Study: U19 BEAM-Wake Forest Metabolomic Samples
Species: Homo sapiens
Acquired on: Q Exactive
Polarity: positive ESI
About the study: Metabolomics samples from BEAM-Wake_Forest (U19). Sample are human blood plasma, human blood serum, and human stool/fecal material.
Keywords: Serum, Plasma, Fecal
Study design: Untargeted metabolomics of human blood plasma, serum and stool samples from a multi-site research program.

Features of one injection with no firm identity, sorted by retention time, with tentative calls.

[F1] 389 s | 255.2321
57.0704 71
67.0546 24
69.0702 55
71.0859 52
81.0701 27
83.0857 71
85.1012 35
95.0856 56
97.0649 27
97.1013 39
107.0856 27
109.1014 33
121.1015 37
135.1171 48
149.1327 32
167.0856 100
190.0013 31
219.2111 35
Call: The ion is C16H31O2+. (p = 1.00).
Peak formulas, by exact mass: 219.2111 = C16H27+; 135.1171 = C10H15+; 121.1015 = C9H13+; 109.1014 = C8H13+; 107.0856 = C8H11+; 97.1013 = C7H13+; 97.0649 = C6H9O+; 95.0856 = C7H11+; 85.1012 = C6H13+; 83.0857 = C6H11+; 81.0701 = C6H9+; 71.0859 = C5H11+; 69.0702 = C5H9+; 67.0546 = C5H7+; 57.0704 = C4H9+

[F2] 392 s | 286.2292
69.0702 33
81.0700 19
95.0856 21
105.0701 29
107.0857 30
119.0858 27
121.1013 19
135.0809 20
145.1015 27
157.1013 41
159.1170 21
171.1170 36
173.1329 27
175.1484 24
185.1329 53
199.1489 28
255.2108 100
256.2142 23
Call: By mass alone: 173.1329 C13H17+, 171.1170 C13H15+, 159.1170 C12H15+, 157.1013 C12H13+, 145.1015 C11H13+, 121.1013 C9H13+, 119.0858 C9H11+, 107.0857 C8H11+, 105.0701 C8H9+, 95.0856 C7H11+, 81.0700 C6H9+, 69.0702 C5H9+. Formula: undetermined. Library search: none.

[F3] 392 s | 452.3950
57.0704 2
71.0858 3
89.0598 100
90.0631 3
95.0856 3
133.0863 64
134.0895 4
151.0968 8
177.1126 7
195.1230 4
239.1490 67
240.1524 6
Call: [M+NH4]+ of C24H50O6; probably CCCCCCCCCCCCCCOCCOCCOCCOCCOCCO or a near isomer. (p = 0.74).
Candidates for C24H50O6 [M+NH4]+, with the chance of each: CCCCCCCCCCCCCCOCCOCCOCCOCCOCCO 0.74; none of these 0.26
Peak formulas, by exact mass: 239.1490 = C10H23O6+; 151.0968 = C6H15O4+

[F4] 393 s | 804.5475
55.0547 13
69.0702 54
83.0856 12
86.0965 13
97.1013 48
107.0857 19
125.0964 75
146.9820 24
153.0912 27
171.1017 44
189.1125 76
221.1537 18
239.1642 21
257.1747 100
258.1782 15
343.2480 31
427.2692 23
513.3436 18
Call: Ion C42H78NO13+, likely [M+NH4]+ of C42H74O13; structure open. (p = 0.78).
Peak formulas, by exact mass: 513.3436 = C28H49O8+; 427.2692 = C23H39O7+; 343.2480 = C19H35O5+; 257.1747 = C14H25O4+; 239.1642 = C14H23O3+; 221.1537 = C14H21O2+; 189.1125 = C9H17O4+; 171.1017 = C9H15O3+; 153.0912 = C9H13O2+; 125.0964 = C8H13O+; 107.0857 = C8H11+; 97.1013 = C7H13+; 83.0856 = C6H11+; 69.0702 = C5H9+; 55.0547 = C4H7+

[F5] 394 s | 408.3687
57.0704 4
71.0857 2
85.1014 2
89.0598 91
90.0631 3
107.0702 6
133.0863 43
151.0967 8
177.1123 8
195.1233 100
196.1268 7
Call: [M+NH4]+ of C22H46O5; a weak lead is 2-[2-[2-(2-tetradecoxyethoxy)ethoxy]ethoxy]ethanol, CCCCCCCCCCCCCCOCCOCCOCCOCCO or something close to it. (p = 0.64).
Candidates for C22H46O5 [M+NH4]+, with the chance of each: 2-[2-[2-(2-tetradecoxyethoxy)ethoxy]ethoxy]ethanol, CCCCCCCCCCCCCCOCCOCCOCCOCCO 0.64; none of these 0.36
Peak formulas, by exact mass: 195.1233 = C8H19O5+; 151.0967 = C6H15O4+; 107.0702 = C4H11O3+

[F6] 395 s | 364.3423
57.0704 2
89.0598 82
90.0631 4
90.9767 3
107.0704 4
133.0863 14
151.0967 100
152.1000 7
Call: [M+NH4]+ of C20H42O4; a weak lead is 2-[2-(2-tetradecoxyethoxy)ethoxy]ethanol, CCCCCCCCCCCCCCOCCOCCOCCO or something close to it. (p = 0.59).
Candidates for C20H42O4 [M+NH4]+, with the chance of each: 2-[2-(2-tetradecoxyethoxy)ethoxy]ethanol, CCCCCCCCCCCCCCOCCOCCOCCO 0.59; none of these 0.41
Peak formulas, by exact mass: 151.0967 = C6H15O4+

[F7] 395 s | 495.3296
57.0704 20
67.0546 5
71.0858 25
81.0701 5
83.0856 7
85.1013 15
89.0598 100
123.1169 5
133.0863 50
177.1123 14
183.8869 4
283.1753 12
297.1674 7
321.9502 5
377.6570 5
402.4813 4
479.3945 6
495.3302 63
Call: Ion formula probably C26H48NaO7+.
Peak formulas, by exact mass: 495.3302 = precursor; 297.1674 = C14H26NaO5+; 283.1753 = C12H27O7+; 123.1169 = C9H15+; 85.1013 = C6H13+; 83.0856 = C6H11+; 81.0701 = C6H9+; 71.0858 = C5H11+; 67.0546 = C5H7+; 57.0704 = C4H9+

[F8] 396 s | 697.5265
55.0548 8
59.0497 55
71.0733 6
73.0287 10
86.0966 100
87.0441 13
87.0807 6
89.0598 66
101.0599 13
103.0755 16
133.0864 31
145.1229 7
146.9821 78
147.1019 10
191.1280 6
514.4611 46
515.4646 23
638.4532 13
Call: Lipid SM 32:1;O2 (C37H75N2O6P, [M+Na]+); chains and positions are not fixed. A better scan would help confirm this. (p = 0.90).
Peak formulas, by exact mass: 638.4532 = C34H66NNaO6P+; 514.4611 = C32H61NNaO2+; 147.1019 = C7H15O3+; 146.9821 = C2H5NaO4P+; 145.1229 = C8H17O2+; 103.0755 = C5H11O2+; 101.0599 = C5H9O2+; 87.0807 = C5H11O+; 87.0441 = C4H7O2+; 86.0966 = C5H12N+; 73.0287 = C3H5O2+; 59.0497 = C3H7O+; 55.0548 = C4H7+

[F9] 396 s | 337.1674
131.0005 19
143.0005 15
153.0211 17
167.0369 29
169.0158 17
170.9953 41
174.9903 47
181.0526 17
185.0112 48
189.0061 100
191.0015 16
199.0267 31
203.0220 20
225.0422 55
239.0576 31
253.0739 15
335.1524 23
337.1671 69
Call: Likely metal adduct ion. (p = 0.88)

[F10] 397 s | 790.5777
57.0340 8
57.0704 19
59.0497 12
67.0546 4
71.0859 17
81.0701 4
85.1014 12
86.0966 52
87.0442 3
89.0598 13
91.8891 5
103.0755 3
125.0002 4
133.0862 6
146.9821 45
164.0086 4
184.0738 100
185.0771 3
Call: Probably PC O-38:7, C46H80NO7P, as [M+H]+. A better scan would help confirm this. (p = 0.81).
Peak formulas, by exact mass: 184.0738 = C5H15NO4P+; 125.0002 = C2H6O4P+; 86.0966 = C5H12N+; 85.1014 = C6H13+; 81.0701 = C6H9+; 71.0859 = C5H11+; 67.0546 = C5H7+; 59.0497 = C3H7O+; 57.0704 = C4H9+; 57.0340 = C3H5O+

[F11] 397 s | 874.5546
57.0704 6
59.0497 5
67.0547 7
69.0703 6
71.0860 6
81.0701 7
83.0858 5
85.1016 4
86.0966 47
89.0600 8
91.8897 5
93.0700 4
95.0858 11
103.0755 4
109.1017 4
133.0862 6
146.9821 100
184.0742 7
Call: By mass alone: 133.0862 C6H13O3+, 95.0858 C7H11+, 89.0600 C4H9O2+, 86.0966 C5H12N+, 81.0701 C6H9+, 71.0860 C5H11+, 69.0703 C5H9+, 67.0547 C5H7+, 57.0704 C4H9+. Formula: undetermined. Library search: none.

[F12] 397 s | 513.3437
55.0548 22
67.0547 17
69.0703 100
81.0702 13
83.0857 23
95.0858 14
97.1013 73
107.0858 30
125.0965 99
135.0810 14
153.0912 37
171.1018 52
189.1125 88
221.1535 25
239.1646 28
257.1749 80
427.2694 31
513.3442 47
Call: Ion formula probably C28H49O8+. (p = 0.74).
Peak formulas, by exact mass: 513.3442 = precursor; 427.2694 = C23H39O7+; 257.1749 = C14H25O4+; 239.1646 = C14H23O3+; 221.1535 = C14H21O2+; 189.1125 = C9H17O4+; 171.1018 = C9H15O3+; 153.0912 = C9H13O2+; 135.0810 = C9H11O+; 125.0965 = C8H13O+; 107.0858 = C8H11+; 97.1013 = C7H13+; 95.0858 = C7H11+; 83.0857 = C6H11+; 81.0702 = C6H9+; 69.0703 = C5H9+; 67.0547 = C5H7+; 55.0548 = C4H7+

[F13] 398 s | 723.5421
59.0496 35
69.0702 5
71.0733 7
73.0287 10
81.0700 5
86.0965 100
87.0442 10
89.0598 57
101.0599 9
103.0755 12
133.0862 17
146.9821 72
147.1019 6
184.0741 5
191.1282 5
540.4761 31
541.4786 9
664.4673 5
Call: Tentatively the lipid SM 34:2;O2 (C39H77N2O6P, [M+Na]+). (p = 0.56).
Peak formulas, by exact mass: 664.4673 = C36H68NNaO6P+; 540.4761 = C34H63NNaO2+; 147.1019 = C7H15O3+; 146.9821 = C2H5NaO4P+; 103.0755 = C5H11O2+; 101.0599 = C5H9O2+; 87.0442 = C4H7O2+; 86.0965 = C5H12N+; 81.0700 = C6H9+; 73.0287 = C3H5O2+; 69.0702 = C5H9+; 59.0496 = C3H7O+

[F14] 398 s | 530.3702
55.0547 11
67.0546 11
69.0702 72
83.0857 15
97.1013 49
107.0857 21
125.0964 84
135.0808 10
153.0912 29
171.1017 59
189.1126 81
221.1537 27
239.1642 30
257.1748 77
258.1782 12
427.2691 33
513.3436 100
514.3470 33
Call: Ion formula probably C28H52NO8+. (p = 0.56).
Peak formulas, by exact mass: 513.3436 = C28H49O8+; 427.2691 = C23H39O7+; 257.1748 = C14H25O4+; 239.1642 = C14H23O3+; 221.1537 = C14H21O2+; 189.1126 = C9H17O4+; 171.1017 = C9H15O3+; 153.0912 = C9H13O2+; 135.0808 = C9H11O+; 125.0964 = C8H13O+; 107.0857 = C8H11+; 97.1013 = C7H13+; 83.0857 = C6H11+; 69.0702 = C5H9+; 67.0546 = C5H7+; 55.0547 = C4H7+

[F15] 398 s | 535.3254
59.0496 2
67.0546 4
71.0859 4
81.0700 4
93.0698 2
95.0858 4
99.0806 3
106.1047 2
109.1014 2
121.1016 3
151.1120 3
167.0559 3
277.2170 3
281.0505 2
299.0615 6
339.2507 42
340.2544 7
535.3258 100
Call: Ion formula probably C28H48NaO8+. This ion alone may not settle the call. (p = 0.71).
Peak formulas, by exact mass: 535.3258 = precursor; 339.2507 = C18H36NaO4+; 277.2170 = C18H29O2+; 167.0559 = C5H11O6+; 151.1120 = C10H15O+; 121.1016 = C9H13+; 109.1014 = C8H13+; 99.0806 = C6H11O+; 95.0858 = C7H11+; 93.0698 = C7H9+; 81.0700 = C6H9+; 71.0859 = C5H11+; 67.0546 = C5H7+; 59.0496 = C3H7O+

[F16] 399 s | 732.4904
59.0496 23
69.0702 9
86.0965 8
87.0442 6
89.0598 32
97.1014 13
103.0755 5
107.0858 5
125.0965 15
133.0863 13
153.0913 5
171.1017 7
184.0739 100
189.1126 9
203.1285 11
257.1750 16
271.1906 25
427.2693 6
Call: By mass alone: 171.1017 C9H15O3+, 153.0913 C9H13O2+, 133.0863 C6H13O3+, 125.0965 C8H13O+, 107.0858 C8H11+, 103.0755 C5H11O2+, 97.1014 C7H13+, 89.0598 C4H9O2+, 87.0442 C4H7O2+, 86.0965 C5H12N+, 69.0702 C5H9+, 59.0496 C3H7O+. Formula: undetermined. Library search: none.

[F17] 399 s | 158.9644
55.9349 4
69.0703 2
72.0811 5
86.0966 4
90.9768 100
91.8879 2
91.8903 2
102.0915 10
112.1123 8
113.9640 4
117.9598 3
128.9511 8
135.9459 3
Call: Likely inorganic or metal-containing ion. A better scan would help confirm this. (p = 0.78)

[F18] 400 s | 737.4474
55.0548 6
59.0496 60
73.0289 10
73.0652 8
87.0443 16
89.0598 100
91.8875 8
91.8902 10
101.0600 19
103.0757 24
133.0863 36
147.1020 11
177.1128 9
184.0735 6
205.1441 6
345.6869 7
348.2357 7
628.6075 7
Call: Ion formula probably C38H66NaO12+. This ion alone may not settle the call. (p = 0.68).
Peak formulas, by exact mass: 205.1441 = C10H21O4+; 177.1128 = C8H17O4+; 147.1020 = C7H15O3+; 133.0863 = C6H13O3+; 103.0757 = C5H11O2+; 101.0600 = C5H9O2+; 89.0598 = C4H9O2+; 87.0443 = C4H7O2+; 73.0652 = C4H9O+; 73.0289 = C3H5O2+; 59.0496 = C3H7O+; 55.0548 = C4H7+

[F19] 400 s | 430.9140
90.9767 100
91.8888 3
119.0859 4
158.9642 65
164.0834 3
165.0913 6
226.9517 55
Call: Probably not a sample metabolite as such: salt cluster ion, C6H6O12Na7+. (p = 0.84)

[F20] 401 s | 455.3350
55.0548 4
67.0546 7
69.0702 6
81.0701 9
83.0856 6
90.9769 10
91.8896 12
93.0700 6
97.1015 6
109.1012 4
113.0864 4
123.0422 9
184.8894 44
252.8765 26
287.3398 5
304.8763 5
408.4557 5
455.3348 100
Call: Ion formula probably C24H48NaO6+. A better scan would help confirm this.

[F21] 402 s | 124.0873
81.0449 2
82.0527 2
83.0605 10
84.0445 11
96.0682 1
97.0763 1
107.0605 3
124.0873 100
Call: The ion is C6H10N3+. (p = 0.96).
Peak formulas, by exact mass: 124.0873 = precursor; 107.0605 = C6H7N2+; 97.0763 = C5H9N2+; 83.0605 = C4H7N2+; 81.0449 = C4H5N2+

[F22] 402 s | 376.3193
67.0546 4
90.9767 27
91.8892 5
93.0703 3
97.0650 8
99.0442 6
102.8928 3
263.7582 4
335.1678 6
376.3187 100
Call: The ion is C22H43NNaO2+. This ion alone may not settle the call.

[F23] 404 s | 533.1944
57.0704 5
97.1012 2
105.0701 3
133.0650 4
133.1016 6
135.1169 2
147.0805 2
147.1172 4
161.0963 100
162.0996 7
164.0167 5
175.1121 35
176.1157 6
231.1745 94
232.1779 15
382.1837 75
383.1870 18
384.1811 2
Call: By mass alone: 133.1016 C10H13+, 57.0704 C4H9+. Formula: undetermined. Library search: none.

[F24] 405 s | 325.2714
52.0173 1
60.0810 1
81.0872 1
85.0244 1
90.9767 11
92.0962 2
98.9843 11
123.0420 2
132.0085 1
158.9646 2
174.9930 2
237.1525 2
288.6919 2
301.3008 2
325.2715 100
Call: The ion is C18H38NaO3+. This ion alone may not settle the call.

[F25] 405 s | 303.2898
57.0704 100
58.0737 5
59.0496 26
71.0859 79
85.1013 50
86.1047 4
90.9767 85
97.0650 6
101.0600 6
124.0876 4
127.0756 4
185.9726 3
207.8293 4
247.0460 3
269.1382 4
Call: [M+H]+ of C18H38O3; a weak lead is 1-(1-dodecoxypropan-2-yloxy)propan-2-ol, CCCCCCCCCCCCOCC(C)OCC(C)O or something close to it. Likely class: Organooxygen compounds. (p = 0.54).
Candidates for C18H38O3 [M+H]+, with the chance of each: 1-(1-dodecoxypropan-2-yloxy)propan-2-ol, CCCCCCCCCCCCOCC(C)OCC(C)O 0.54; 2-(2-dodecoxypropoxy)propan-1-ol, CCCCCCCCCCCCOC(C)COC(C)CO 0.08; 2-(2-tetradecoxyethoxy)ethanol, CCCCCCCCCCCCCCOCCOCCO 0.03; none of these 0.35
Peak formulas, by exact mass: 101.0600 = C5H9O2+; 97.0650 = C6H9O+; 85.1013 = C6H13+; 71.0859 = C5H11+; 59.0496 = C3H7O+; 57.0704 = C4H9+
